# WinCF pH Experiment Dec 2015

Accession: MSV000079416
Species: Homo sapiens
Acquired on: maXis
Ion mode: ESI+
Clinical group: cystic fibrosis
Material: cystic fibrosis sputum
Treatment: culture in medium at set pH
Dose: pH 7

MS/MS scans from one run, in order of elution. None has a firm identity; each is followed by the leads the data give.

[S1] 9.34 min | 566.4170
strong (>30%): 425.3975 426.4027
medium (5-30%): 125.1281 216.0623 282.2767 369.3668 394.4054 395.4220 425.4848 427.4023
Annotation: Ion formula probably C29H61NO7P+. Likely class: Glycerophospholipids.
Peaks:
- 216.0623 C5H15NO6P+
- 282.2767 C18H36NO+
- 394.4054 C26H52NO+
- 395.4220 C27H55O+
- 425.3975 C27H53O3+

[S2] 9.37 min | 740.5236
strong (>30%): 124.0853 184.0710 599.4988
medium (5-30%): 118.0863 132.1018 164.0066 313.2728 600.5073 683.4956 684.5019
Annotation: Ion formula probably C41H75NO8P+. A better scan would help confirm this.

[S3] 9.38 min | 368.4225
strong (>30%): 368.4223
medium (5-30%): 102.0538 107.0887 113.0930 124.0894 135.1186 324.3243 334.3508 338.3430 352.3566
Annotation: Ion formula probably C25H54N+.

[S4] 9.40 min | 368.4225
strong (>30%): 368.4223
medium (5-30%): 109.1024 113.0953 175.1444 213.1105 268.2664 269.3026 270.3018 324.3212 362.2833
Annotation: Ion formula probably C25H54N+. A better scan would help confirm this.

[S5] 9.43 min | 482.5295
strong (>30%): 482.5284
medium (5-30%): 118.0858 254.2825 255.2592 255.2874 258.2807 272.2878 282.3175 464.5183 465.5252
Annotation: Ion formula probably C32H68NO+. A better scan would help confirm this.

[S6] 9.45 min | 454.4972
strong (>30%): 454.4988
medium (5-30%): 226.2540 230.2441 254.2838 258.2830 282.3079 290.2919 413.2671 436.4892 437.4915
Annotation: Ion formula probably C30H64NO+.

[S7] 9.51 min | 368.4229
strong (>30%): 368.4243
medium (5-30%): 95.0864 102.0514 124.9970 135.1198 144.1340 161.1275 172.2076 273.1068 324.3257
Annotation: Ion formula probably C25H54N+.

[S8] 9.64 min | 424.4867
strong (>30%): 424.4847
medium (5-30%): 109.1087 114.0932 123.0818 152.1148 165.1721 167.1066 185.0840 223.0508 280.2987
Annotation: Ion formula probably C29H62N+. A better scan would help confirm this. Some main peaks are unassigned, so the spectrum may be mixed.

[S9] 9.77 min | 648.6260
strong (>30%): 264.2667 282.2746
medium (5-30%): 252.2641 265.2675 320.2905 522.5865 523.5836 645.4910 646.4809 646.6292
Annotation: Likely the lipid Cer 42:2;O2 (C42H81NO3, [M+H]+).

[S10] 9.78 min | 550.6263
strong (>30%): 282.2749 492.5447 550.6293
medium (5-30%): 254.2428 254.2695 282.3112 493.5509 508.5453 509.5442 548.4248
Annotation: Ion formula probably C38H80N+. Some main peaks are unassigned, so the spectrum may be mixed.

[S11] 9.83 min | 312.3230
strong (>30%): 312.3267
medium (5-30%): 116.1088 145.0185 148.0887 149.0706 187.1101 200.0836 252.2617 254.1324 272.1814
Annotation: Ion formula probably C20H42NO+. A better scan would help confirm this.

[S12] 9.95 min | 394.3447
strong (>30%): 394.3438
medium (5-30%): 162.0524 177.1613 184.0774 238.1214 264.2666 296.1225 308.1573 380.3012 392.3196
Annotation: Ion formula probably C28H44N+. A better scan would help confirm this.

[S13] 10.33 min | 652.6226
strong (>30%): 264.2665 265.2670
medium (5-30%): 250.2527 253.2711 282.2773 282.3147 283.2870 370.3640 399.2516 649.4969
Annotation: Likely the lipid Cer 41:1;O3 (C41H81NO4, [M+H]+).
Peaks:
- 250.2527 C17H32N+
- 264.2665 C18H34N+
- 282.2773 C18H36NO+
- 282.3147 C19H40N+
- 370.3640 C23H48NO2+

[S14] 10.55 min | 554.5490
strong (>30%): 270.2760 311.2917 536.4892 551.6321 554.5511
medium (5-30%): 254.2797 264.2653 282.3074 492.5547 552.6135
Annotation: Ion formula probably C35H72NO3+. A better scan would help confirm this. Some main peaks are unassigned, so the spectrum may be mixed.

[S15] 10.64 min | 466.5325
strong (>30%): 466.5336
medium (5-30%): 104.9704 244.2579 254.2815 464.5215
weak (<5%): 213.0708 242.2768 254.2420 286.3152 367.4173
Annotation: Ion formula probably C32H68N+.

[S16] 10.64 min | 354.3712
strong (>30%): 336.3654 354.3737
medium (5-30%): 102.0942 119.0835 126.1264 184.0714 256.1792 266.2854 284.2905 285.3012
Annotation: By mass alone: 126.1264 C8H16N+.

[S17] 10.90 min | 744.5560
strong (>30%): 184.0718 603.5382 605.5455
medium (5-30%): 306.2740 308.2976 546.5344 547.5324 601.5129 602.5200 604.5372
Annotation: Neutral losses: C2H8NO4P to 603.5382.

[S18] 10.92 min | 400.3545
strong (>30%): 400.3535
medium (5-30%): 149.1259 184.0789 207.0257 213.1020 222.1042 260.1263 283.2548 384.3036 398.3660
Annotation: Ion formula probably C27H46NO+. A better scan would help confirm this.

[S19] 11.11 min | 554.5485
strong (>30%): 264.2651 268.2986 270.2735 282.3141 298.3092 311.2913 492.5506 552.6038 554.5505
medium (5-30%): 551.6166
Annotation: No confident match or formula.

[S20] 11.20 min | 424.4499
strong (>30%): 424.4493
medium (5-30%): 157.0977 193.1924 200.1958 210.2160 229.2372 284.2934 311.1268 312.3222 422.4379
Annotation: Ion formula probably C28H58NO+. A better scan would help confirm this. Some main peaks are unassigned, so the spectrum may be mixed.

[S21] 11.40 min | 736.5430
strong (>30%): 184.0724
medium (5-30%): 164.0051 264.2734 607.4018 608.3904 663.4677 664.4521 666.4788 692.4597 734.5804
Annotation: Ion formula probably C39H79NO9P+. Likely class: Glycerophospholipids.
Peaks:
- 608.3904 C30H59NO9P+
- 664.4521 C34H67NO9P+

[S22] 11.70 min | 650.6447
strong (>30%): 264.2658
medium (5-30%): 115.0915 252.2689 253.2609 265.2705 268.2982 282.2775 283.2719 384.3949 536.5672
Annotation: A weak lead: Cer 42:1;O2, C42H83NO3, [M+H]+.
Peaks:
- 252.2689 C17H34N+
- 264.2658 C18H34N+
- 268.2982 C18H38N+
- 282.2775 C18H36NO+

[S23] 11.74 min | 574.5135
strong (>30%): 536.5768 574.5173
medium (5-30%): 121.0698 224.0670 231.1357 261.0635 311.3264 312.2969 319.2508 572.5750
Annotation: Ion formula probably C35H69NNaO3+. Another ion of the same compound would help confirm this.

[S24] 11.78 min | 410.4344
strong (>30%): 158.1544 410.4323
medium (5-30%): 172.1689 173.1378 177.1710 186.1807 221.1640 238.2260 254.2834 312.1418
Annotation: Ion formula probably C27H56NO+.

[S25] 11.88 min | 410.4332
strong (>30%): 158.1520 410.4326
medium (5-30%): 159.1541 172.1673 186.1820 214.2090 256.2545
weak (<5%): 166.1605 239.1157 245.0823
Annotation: Ion formula probably C27H56NO+. A better scan would help confirm this.

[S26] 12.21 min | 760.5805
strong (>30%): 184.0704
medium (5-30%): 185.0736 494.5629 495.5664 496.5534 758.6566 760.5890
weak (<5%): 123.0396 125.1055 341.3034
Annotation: Ion formula probably C42H83NO8P+. A better scan would help confirm this.

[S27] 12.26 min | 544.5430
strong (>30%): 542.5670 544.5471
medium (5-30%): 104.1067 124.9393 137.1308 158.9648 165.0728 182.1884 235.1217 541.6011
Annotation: By mass alone: 104.1067 C5H14NO+.

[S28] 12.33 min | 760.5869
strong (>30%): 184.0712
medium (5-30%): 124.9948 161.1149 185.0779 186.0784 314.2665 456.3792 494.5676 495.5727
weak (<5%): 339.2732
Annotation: A weak lead: PC 34:1, C42H82NO8P, [M+H]+. A better scan would help confirm this.
Peaks:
- 314.2665 C18H36NO3+
- 494.5676 C34H72N+

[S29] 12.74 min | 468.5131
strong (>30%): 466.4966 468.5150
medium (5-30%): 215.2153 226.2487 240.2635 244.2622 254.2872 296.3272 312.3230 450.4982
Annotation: Ion formula probably C31H66NO+. A better scan would help confirm this.
